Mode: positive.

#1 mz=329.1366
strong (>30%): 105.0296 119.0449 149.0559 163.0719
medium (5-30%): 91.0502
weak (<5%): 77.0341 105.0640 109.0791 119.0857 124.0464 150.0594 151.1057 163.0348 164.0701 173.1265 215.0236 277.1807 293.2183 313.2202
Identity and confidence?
Ion C19H21O5+, likely [M+H]+ of C19H20O5; structure open. Much of the strong signal is not assigned to this ion. It comes off at 6.7 min.

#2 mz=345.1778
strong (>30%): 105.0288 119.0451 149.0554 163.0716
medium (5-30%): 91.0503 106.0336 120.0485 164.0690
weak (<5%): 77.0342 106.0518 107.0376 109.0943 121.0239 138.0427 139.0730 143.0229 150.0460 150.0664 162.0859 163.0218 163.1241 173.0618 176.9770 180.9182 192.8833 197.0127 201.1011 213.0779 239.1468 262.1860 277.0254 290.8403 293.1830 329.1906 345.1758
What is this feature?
Ion formula probably C19H25N2O4+. Estimated probability 0.74. It comes off at 6.7 min.
Annotated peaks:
91.0503 C2H7N2O2+
105.0288 C2H5N2O3+
119.0451 C3H7N2O3+
149.0554 C4H9N2O4+
163.0716 C5H11N2O4+
345.1758 C19H25N2O4+ (precursor)

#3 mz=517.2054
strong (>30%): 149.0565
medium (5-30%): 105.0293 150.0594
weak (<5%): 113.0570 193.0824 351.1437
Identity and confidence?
Ion formula probably C27H33O10+. A better scan would help confirm this. Much of the strong signal is not assigned to this ion. It comes off at 6.7 min.

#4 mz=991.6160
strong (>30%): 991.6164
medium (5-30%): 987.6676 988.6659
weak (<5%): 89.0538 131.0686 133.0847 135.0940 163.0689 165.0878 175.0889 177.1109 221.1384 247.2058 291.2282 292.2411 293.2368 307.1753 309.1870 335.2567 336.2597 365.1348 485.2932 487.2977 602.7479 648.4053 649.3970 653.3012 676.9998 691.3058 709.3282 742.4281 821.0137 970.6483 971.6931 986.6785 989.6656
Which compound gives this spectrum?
Ion formula probably C49H92NaO18+. Another ion of the same compound would help confirm this. It comes off at 7.1 min.

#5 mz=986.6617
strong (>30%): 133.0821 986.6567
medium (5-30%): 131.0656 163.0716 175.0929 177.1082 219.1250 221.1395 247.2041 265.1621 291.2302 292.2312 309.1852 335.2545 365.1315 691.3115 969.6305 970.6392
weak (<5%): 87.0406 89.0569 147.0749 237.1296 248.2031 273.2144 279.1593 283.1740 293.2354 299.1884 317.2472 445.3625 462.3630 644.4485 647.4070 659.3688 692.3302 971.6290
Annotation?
Ion formula probably C49H96NO18+. A better scan would help confirm this. It comes off at 7.1 min.

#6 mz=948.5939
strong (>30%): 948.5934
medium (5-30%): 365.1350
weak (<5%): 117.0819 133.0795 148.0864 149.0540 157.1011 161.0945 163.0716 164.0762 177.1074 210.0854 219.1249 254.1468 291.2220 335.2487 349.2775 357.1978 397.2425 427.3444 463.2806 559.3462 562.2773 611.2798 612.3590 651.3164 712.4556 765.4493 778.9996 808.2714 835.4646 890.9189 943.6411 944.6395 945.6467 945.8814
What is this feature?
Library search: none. Formula: undetermined. Small ions: 157.1011 C12H13+, 148.0864 C8H10N3+. It comes off at 7.1 min.

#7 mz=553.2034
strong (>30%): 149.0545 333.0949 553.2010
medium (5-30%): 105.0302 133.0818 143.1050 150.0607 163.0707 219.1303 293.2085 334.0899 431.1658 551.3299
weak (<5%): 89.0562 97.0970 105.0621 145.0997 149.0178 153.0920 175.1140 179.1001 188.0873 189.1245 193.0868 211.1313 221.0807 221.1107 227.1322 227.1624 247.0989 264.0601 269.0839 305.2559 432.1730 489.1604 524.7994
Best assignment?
Ion formula probably C28H34NaO10+. A better scan would help confirm this. It comes off at 7.1 min.

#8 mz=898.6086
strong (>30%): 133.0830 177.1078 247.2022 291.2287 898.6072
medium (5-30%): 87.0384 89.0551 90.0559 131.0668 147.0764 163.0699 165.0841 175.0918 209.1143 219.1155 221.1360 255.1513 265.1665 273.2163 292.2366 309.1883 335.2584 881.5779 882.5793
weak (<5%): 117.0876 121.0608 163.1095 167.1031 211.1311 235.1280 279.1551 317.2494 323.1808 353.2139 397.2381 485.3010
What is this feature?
Ion formula probably C45H88NO16+. A better scan would help confirm this. Much of the strong signal is not assigned to this ion. It comes off at 7.1 min.

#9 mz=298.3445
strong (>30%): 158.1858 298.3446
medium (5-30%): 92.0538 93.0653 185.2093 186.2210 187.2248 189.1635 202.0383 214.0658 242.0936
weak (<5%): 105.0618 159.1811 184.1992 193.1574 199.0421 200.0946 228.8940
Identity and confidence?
Composition C20H44N+; not identified further. A better scan would help confirm this. It comes off at 7.2 min.

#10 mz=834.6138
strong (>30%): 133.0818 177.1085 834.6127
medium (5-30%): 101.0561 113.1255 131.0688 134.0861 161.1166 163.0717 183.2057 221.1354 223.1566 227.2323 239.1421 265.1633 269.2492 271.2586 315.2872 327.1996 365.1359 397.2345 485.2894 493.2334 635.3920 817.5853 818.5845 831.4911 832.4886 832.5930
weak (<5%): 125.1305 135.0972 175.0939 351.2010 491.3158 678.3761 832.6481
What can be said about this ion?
Ion formula probably C41H88NO15+. A better scan would help confirm this. It comes off at 7.2 min.

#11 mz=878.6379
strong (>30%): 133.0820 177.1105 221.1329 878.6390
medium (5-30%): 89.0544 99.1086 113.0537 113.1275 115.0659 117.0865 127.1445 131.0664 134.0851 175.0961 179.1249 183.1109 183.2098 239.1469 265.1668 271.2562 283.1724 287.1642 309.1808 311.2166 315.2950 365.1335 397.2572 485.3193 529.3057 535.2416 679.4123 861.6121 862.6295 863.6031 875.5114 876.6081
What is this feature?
Ion formula probably C43H92NO16+. It comes off at 7.2 min.

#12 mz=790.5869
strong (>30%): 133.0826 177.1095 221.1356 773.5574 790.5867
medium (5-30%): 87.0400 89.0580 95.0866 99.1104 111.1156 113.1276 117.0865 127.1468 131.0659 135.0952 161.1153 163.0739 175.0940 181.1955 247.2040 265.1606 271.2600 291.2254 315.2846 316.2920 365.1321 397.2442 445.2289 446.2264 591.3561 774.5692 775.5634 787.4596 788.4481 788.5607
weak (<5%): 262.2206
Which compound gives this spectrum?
Ion formula probably C39H84NO14+. A better scan would help confirm this. Much of the strong signal is not assigned to this ion. It comes off at 7.2 min.

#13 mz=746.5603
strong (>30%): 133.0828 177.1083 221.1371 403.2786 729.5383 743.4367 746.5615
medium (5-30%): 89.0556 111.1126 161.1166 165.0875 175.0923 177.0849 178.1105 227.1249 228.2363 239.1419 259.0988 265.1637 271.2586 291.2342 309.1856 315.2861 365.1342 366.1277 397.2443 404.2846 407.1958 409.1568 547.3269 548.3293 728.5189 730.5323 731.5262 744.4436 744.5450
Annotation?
Ion formula probably C37H80NO13+. A better scan would help confirm this. Much of the strong signal is not assigned to this ion. It comes off at 7.2 min.

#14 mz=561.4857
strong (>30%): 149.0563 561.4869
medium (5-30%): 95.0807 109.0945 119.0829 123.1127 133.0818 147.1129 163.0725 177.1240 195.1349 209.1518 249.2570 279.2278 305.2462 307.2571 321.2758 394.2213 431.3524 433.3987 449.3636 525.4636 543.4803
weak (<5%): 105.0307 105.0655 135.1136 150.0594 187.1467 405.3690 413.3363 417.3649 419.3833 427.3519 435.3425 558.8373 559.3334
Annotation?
Ion formula probably C36H65O4+. A better scan would help confirm this. It comes off at 7.2 min.

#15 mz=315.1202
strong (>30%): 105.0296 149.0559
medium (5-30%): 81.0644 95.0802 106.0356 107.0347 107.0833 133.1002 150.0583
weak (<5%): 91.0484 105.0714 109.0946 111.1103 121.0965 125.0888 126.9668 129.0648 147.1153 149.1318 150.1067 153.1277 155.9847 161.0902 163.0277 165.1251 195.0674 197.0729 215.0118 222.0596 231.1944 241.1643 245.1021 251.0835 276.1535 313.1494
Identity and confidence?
Composition C18H19O5+; not identified further. Much of the strong signal is not assigned to this ion. It comes off at 7.2 min.

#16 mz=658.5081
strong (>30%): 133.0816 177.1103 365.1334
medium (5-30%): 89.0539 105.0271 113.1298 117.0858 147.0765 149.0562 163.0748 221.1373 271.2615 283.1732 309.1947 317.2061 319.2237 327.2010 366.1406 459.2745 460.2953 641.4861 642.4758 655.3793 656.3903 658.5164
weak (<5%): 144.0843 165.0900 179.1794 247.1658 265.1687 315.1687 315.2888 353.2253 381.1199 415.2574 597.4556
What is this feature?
Composition C33H72NO11+; not identified further. A better scan would help confirm this. Much of the strong signal is not assigned to this ion. It comes off at 7.2 min.

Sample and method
Sample origin: Homo sapiens
Instrument: maXis
Study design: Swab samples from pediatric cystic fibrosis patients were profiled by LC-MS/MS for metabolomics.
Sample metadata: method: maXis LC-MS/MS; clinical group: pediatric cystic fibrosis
Study: Pediatric CF samples
Keywords: Cystic fibrosis, pediatric
